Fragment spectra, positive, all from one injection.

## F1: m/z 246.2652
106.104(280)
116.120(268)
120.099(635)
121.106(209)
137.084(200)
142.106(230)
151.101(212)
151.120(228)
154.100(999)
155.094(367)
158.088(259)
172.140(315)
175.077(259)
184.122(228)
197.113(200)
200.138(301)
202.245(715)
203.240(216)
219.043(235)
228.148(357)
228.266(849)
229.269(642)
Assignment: Fragments with one fitting formula: 116.120 C5H14N3+. Retention 9.3 min.

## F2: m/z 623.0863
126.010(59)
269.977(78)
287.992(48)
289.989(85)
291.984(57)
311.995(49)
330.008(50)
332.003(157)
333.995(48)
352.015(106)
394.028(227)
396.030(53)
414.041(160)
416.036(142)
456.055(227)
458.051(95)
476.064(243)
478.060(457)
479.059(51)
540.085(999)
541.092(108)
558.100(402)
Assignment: Formula candidates: C26H23O18+ (100% of fragment height). Retention 10.1 min.

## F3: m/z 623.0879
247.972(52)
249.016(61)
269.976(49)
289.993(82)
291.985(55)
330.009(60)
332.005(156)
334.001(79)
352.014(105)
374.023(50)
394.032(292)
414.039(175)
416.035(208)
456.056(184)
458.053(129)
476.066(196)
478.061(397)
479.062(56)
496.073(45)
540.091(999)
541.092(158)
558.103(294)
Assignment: Formula candidates: C18H29N2O18P2+ (100% of fragment height). Retention 11.7 min.

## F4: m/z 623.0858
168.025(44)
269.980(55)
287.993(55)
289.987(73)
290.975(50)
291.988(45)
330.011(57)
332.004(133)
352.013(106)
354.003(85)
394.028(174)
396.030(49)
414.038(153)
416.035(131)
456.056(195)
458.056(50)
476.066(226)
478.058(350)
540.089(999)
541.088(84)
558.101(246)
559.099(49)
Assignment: Formula candidates: C26H23O18+ (97% of fragment height). Retention 12.2 min.

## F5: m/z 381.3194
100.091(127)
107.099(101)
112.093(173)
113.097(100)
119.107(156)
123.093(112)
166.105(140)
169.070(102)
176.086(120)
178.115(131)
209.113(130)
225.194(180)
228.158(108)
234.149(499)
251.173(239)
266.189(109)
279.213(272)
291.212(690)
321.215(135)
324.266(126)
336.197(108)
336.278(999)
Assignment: Fragments with one fitting formula: 123.093 C7H11N2+, 119.107 C6H15O2+. Retention 12.3 min.

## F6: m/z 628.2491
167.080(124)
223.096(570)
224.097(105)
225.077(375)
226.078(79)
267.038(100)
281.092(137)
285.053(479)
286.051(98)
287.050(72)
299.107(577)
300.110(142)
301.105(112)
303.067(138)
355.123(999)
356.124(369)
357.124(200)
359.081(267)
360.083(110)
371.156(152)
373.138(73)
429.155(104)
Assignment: Likely siloxane background ion. A better scan would help confirm this. Retention 12.4 min.

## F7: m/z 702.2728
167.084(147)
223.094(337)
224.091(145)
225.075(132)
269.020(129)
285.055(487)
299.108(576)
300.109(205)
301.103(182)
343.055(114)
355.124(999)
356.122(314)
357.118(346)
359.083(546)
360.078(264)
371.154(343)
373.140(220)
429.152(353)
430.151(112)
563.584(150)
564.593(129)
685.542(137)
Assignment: Likely siloxane background ion. A better scan would help confirm this. Retention 12.8 min.

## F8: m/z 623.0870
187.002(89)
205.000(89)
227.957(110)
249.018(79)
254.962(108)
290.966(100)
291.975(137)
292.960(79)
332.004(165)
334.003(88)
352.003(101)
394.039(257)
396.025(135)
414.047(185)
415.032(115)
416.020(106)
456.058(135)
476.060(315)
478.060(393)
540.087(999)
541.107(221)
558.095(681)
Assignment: Formula candidates: C23H27O18S+ (100% of fragment height). Retention 13.3 min.

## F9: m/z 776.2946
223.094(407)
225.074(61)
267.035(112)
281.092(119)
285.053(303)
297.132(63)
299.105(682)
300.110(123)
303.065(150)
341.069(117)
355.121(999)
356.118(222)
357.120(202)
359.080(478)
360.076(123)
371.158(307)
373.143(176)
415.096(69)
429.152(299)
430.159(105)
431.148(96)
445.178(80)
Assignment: Likely siloxane background ion. A better scan would help confirm this. Retention 13.4 min.

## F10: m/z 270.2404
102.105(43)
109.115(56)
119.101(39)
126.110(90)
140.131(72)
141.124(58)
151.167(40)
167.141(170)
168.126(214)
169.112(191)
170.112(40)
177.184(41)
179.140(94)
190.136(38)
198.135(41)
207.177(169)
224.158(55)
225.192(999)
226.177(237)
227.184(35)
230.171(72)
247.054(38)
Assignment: Ion formula probably C16H32NO2+. A better scan would help confirm this. Much of the strong signal is not assigned to this ion. Retention 13.4 min.

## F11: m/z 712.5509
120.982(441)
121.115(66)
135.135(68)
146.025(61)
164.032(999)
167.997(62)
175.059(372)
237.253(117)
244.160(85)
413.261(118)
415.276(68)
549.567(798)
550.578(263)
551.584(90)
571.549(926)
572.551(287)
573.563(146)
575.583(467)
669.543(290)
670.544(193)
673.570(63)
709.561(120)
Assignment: Neutral losses: C2H2O to 670.544, HNCO to 669.543. Retention 14.3 min.

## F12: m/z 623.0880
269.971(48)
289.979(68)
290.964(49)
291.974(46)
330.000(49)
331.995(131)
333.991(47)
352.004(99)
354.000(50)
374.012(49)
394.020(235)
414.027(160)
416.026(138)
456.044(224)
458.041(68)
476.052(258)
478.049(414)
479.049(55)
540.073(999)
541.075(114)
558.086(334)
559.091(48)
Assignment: Formula candidates: C18H29N2O18P2+ (100% of fragment height). Retention 18.3 min.

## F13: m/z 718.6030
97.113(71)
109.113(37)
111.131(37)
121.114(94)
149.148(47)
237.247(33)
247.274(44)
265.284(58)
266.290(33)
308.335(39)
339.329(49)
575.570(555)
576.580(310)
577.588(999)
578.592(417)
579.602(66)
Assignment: Neutral losses: C2H8NO4P to 577.588. Formula candidates: C44H80NO6+ (60% of fragment height); C41H85NO6P+ (65% of fragment height). Retention 19.0 min.

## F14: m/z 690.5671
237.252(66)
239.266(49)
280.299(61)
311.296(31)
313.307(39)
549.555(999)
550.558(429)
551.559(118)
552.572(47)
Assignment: Formula candidates: C42H76NO6+ (66% of fragment height). Top candidate: [M+NH4]+ of C42H72O6. If C42H76NO6+: assigned ions: 549.555 C37H73O2+, 280.299 C19H38N+. Retention 19.0 min.

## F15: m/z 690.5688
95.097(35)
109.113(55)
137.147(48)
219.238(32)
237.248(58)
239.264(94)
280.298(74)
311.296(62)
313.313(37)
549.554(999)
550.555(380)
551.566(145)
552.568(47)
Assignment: Neutral losses: C2H8NO4P to 549.554. Formula candidates: C42H76NO6+ (68% of fragment height). Retention 19.6 min.

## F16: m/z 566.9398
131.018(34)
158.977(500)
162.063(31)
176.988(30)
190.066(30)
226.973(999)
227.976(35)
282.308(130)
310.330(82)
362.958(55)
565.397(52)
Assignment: Likely inorganic or metal-containing ion. Retention 20.2 min.

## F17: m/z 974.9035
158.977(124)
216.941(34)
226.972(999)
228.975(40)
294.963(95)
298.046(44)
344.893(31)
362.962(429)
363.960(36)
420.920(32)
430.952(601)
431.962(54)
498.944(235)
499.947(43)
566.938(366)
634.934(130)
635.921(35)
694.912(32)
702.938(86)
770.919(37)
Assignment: Ion formula probably C62H120NO6+. A better scan would help confirm this. Much of the strong signal is not assigned to this ion. Retention 20.3 min.

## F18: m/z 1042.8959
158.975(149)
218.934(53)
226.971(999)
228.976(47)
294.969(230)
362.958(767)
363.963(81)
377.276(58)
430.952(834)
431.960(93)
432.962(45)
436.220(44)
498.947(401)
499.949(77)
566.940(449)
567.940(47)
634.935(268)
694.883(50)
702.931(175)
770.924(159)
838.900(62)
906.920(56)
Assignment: Ion formula probably C63H121NNaO8+. Another ion of the same compound would help confirm this. Much of the strong signal is not assigned to this ion. Retention 20.3 min.

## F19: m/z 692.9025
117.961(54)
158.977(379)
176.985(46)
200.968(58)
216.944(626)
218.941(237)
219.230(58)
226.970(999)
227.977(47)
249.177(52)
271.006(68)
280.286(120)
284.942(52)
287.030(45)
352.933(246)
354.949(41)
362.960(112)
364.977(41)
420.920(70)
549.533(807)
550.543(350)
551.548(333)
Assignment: Likely inorganic or metal-containing ion. A better scan would help confirm this. Retention 20.4 min.

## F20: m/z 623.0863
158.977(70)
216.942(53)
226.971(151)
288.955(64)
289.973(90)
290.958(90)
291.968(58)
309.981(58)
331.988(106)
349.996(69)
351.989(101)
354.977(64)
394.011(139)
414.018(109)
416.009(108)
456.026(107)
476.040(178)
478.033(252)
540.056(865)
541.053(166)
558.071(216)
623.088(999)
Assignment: Formula candidates: C18H29N2O18P2+ (100% of fragment height). Retention 20.5 min.

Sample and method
Organism listed for the study: Colostethus panamansis
Mass spectrometer: maXis
Medium: R2A broth
Extract: ethyl acetate
Setting: dorsal skin
Title: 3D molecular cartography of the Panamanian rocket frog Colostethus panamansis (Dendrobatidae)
